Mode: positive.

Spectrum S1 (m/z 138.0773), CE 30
(67.0298,149) C3H3N2+ loss of C2H5N3,
(69.0455,158) C3H5N2+ loss of C2H3N3,
(70.0408,484),
(94.0406,981) C4H4N3+ loss of CH4N2,
(111.0672,41) C4H7N4+ loss of HCN,
(121.0512,999) C5H5N4+ loss of NH3,
(138.0776,179) precursor
Ion C5H8N5+, likely [M+H]+ of C5H7N5; structure open. Estimated probability 0.73. The spectrum may be mixed. RT 11.6 min.

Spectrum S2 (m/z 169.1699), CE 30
(86.0970,999) C5H12N+ loss of C5H9N,
(101.4287,123),
(102.0807,131),
(134.2271,127),
(165.0210,179)
Ion C10H21N2+, likely [M+H]+ of C10H20N2; structure open. Estimated probability 0.77. RT 11.5 min.
Possible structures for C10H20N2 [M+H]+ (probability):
4-Piperidinopiperidine, C1CCN(C2CCNCC2)CC1: 0.33
not listed: 0.67

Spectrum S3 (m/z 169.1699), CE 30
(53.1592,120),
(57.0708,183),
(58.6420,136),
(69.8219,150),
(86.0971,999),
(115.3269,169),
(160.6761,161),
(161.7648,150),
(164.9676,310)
Ion C10H21N2+, likely [M+H]+ of C10H20N2; structure open. Some main peaks are unassigned, so the spectrum may be mixed. RT 11.9 min.

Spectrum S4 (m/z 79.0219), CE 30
(61.0115,304) C2H5S+ loss of H2O,
(62.0194,57),
(63.9986,858),
(79.0220,999) precursor
Tentative composition C2H7OS+. Estimated probability 0.90. RT 11.8 min.
Possible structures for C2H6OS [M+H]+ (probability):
Dimethyl sulfoxide, C[S+](C)[O-]: 0.41
2-Mercaptoethanol, OCCS: 0.04
not listed: 0.55

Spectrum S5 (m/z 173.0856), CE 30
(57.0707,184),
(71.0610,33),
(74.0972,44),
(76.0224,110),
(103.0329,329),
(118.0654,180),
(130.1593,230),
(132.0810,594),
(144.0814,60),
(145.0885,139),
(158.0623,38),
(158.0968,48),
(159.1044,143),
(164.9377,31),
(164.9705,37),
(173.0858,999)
Tentative composition C6H13N4S+. The spectrum may be mixed. RT 11.6 min.

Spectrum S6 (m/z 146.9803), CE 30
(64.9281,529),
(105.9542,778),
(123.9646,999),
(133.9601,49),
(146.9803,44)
Reads as inorganic or metal-containing ion. Estimated probability 0.80. RT 11.9 min.

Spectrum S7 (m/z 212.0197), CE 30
(50.9426,68),
(56.0607,69),
(114.0891,88),
(162.8037,87),
(164.9190,111),
(164.9719,196),
(167.9938,999) C7H6NS2+ loss of C2H4O,
(168.9970,94),
(173.1552,82),
(194.0089,669),
(212.0201,538) precursor
Likely 2-(1,3-benzothiazol-2-ylsulfanyl)ethanol, OCCSc1nc2ccccc2s1 (C9H9NOS2, [M+H]+). Likely class: Benzothiazoles. A better scan would help confirm this. Estimated probability 0.74. RT 11.6 min.
Possible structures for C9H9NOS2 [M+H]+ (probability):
2-(1,3-benzothiazol-2-ylsulfanyl)ethanol, OCCSc1nc2ccccc2s1: 0.74
not listed: 0.26

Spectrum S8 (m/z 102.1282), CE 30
(58.0660,69) C3H8N+ loss of C3H8,
(72.0815,35) C4H10N+ loss of C2H6,
(74.0608,37),
(74.0972,207) C4H12N+ loss of C2H4,
(102.1282,999) precursor
Likely Triethylamine, CCN(CC)CC (C6H15N, [M+H]+). Estimated probability 0.76. RT 11.8 min.
Possible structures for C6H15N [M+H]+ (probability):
Triethylamine, CCN(CC)CC: 0.76
not listed: 0.24

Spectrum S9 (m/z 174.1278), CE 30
(106.0656,37) C7H8N+ loss of C5H8,
(118.0654,116) C8H8N+ loss of C4H8,
(132.0810,372) C9H10N+ loss of C3H6,
(144.0809,75) C10H10N+ loss of C2H6,
(145.0885,85) C10H11N+•,
(146.0961,30) C10H12N+ loss of C2H4,
(158.0965,37) C11H12N+ loss of CH4,
(159.1045,103) C11H13N+•,
(174.1279,999) precursor
Likely 2,2,4-Trimethyl-1,2-dihydroquinoline, CC1=CC(C)(C)Nc2ccccc21 (C12H15N, [M+H]+). Likely class: Quinolines and derivatives. Estimated probability 0.87. RT 11.7 min.
Possible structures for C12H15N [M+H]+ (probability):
2,2,4-Trimethyl-1,2-dihydroquinoline, CC1=CC(C)(C)Nc2ccccc21: 0.87
not listed: 0.13

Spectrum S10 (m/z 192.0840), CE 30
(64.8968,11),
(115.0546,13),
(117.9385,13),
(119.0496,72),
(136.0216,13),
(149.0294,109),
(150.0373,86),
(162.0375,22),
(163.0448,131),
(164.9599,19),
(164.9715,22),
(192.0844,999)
Ion formula C11H14NS+; adduct and structure open. A better scan would help confirm this. RT 11.7 min.

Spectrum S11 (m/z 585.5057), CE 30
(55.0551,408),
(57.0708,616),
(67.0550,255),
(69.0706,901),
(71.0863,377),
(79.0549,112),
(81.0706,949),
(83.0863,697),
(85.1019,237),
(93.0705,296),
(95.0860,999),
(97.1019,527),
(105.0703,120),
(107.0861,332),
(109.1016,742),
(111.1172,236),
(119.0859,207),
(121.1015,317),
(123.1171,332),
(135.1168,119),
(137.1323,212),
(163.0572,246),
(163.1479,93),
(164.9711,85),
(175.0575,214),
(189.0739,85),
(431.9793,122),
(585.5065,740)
Low-mass fragments fit 137.1323 C10H17+, 135.1168 C10H15+, 123.1171 C9H15+, 121.1015 C9H13+, 119.0859 C9H11+, 111.1172 C8H15+, 109.1016 C8H13+, 107.0861 C8H11+, 105.0703 C8H9+, 97.1019 C7H13+, 95.0860 C7H11+, 93.0705 C7H9+, 85.1019 C6H13+, 83.0863 C6H11+, 81.0706 C6H9+, 79.0549 C6H7+, 71.0863 C5H11+, 69.0706 C5H9+, 67.0550 C5H7+, 57.0708 C4H9+, 55.0551 C4H7+. Formula candidates: C39H69OS+ (score 0.37, explains 93%). RT 11.5 min.

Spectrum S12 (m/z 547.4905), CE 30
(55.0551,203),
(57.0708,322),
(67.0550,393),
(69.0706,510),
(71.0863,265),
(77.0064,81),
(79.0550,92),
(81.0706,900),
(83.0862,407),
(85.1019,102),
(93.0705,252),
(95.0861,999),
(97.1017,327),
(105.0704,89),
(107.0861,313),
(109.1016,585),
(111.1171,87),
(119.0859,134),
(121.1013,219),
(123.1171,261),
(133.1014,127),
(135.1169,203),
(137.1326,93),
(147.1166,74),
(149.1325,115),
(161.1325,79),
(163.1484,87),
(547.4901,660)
Low-mass fragments fit 163.1484 C12H19+, 161.1325 C12H17+, 149.1325 C11H17+, 137.1326 C10H17+, 135.1169 C10H15+, 133.1014 C10H13+, 123.1171 C9H15+, 121.1013 C9H13+, 119.0859 C9H11+, 111.1171 C8H15+, 109.1016 C8H13+, 107.0861 C8H11+, 105.0704 C8H9+, 97.1017 C7H13+, 95.0861 C7H11+, 93.0705 C7H9+, 85.1019 C6H13+, 83.0862 C6H11+, 81.0706 C6H9+, 79.0550 C6H7+, 71.0863 C5H11+, 69.0706 C5H9+, 67.0550 C5H7+, 57.0708 C4H9+, 55.0551 C4H7+. Formula candidates: C32H67O6+ (score 0.28, explains 100%); C36H67OS+ (score 0.11, explains 100%). RT 11.6 min.

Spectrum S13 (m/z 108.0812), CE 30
(80.0503,22) C5H6N+ loss of C2H4,
(93.0578,82) C6H7N+•,
(108.0813,999) precursor
Ion C7H10N+, likely [M+H]+ of C7H9N; structure open. Estimated probability 0.87. RT 11.7 min.
Possible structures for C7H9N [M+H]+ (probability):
3-ethylpyridine, CCc1cccnc1: 0.37
N-Methylaniline, CNc1ccccc1: 0.06
4-Methylaniline, Cc1ccc(N)cc1: 0.05
not listed: 0.52

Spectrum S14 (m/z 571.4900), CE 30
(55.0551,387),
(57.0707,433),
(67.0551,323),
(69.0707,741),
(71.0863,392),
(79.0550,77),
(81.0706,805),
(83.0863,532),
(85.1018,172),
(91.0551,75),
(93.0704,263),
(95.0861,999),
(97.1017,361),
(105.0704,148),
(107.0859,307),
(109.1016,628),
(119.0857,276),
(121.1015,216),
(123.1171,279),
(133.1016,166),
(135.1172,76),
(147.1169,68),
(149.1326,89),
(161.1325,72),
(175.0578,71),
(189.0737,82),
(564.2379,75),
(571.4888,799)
Low-mass fragments fit 161.1325 C12H17+, 149.1326 C11H17+, 147.1169 C11H15+, 135.1172 C10H15+, 133.1016 C10H13+, 123.1171 C9H15+, 121.1015 C9H13+, 119.0857 C9H11+, 109.1016 C8H13+, 107.0859 C8H11+, 105.0704 C8H9+, 97.1017 C7H13+, 95.0861 C7H11+, 93.0704 C7H9+, 91.0551 C7H7+, 85.1018 C6H13+, 83.0863 C6H11+, 81.0706 C6H9+, 79.0550 C6H7+, 71.0863 C5H11+, 69.0707 C5H9+, 67.0551 C5H7+, 57.0707 C4H9+, 55.0551 C4H7+. RT 11.7 min.

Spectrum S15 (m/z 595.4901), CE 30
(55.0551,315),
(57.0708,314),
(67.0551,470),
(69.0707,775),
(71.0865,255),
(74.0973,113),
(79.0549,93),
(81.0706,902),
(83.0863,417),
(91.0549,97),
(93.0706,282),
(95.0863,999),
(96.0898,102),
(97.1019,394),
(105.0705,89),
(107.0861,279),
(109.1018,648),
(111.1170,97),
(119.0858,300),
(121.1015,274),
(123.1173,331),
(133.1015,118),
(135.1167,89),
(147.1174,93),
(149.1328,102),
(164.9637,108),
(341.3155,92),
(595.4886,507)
Low-mass fragments fit 149.1328 C11H17+, 147.1174 C11H15+, 135.1167 C10H15+, 133.1015 C10H13+, 123.1173 C9H15+, 121.1015 C9H13+, 119.0858 C9H11+, 111.1170 C8H15+, 109.1018 C8H13+, 107.0861 C8H11+, 105.0705 C8H9+, 97.1019 C7H13+, 95.0863 C7H11+, 93.0706 C7H9+, 91.0549 C7H7+, 83.0863 C6H11+, 81.0706 C6H9+, 79.0549 C6H7+, 74.0973 C4H12N+, 71.0865 C5H11+, 69.0707 C5H9+, 67.0551 C5H7+, 57.0708 C4H9+, 55.0551 C4H7+. RT 11.6 min.

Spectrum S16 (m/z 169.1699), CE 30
(57.0707,210) C4H9+,
(86.0971,999) C5H12N+ loss of C5H9N,
(92.0501,150),
(100.9372,123),
(164.9619,287),
(169.1703,646) precursor
Ion C10H21N2+, likely [M+H]+ of C10H20N2; structure open. Estimated probability 0.78. RT 11.6 min.
Possible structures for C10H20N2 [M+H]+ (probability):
4-Piperidinopiperidine, C1CCN(C2CCNCC2)CC1: 0.26
3-amino-4,4-dimethyl-2-propan-2-ylpentanenitrile, CC(C)C(C#N)C(N)C(C)(C)C: 0.07
3-(methylamino)-2-propan-2-ylhexanenitrile, CCCC(NC)C(C#N)C(C)C: 0.06
not listed: 0.61

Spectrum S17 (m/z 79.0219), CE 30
(61.0115,316) C2H5S+ loss of H2O,
(62.0193,74),
(63.9986,873),
(79.0219,999) precursor
Tentative composition C2H7OS+. Estimated probability 0.90. RT 11.6 min.
Possible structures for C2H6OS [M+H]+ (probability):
Dimethyl sulfoxide, C[S+](C)[O-]: 0.41
2-Mercaptoethanol, OCCS: 0.04
not listed: 0.55

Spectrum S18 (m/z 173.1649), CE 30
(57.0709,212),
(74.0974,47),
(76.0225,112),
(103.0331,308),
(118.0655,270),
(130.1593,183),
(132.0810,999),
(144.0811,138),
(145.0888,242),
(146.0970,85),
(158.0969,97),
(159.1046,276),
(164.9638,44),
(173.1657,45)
Tentative composition C9H21N2O+. The call may need more than this one scan. Some main peaks are unassigned, so the spectrum may be mixed. The spectrum may be mixed. RT 11.7 min.

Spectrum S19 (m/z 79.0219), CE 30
(61.0116,304) C2H5S+ loss of H2O,
(62.0194,59),
(63.9986,849),
(79.0220,999) precursor
Tentative composition C2H7OS+. Estimated probability 0.90. RT 11.5 min.
Possible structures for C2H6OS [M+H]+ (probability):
Dimethyl sulfoxide, C[S+](C)[O-]: 0.41
2-Mercaptoethanol, OCCS: 0.04
not listed: 0.55

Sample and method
Species: Homo sapiens
MS platform: Thermo Q Exactive Orbitrap
Run details: strain: 5637 bladder cancer cell line; time: 24 h; material: cultured cells; method: positive mode, reversed phase; treatment: normoxia (control); chromatography: Reversed phase; Acquity UPLC HSS T3 (150 x 2.1mm,1.8um)
Project: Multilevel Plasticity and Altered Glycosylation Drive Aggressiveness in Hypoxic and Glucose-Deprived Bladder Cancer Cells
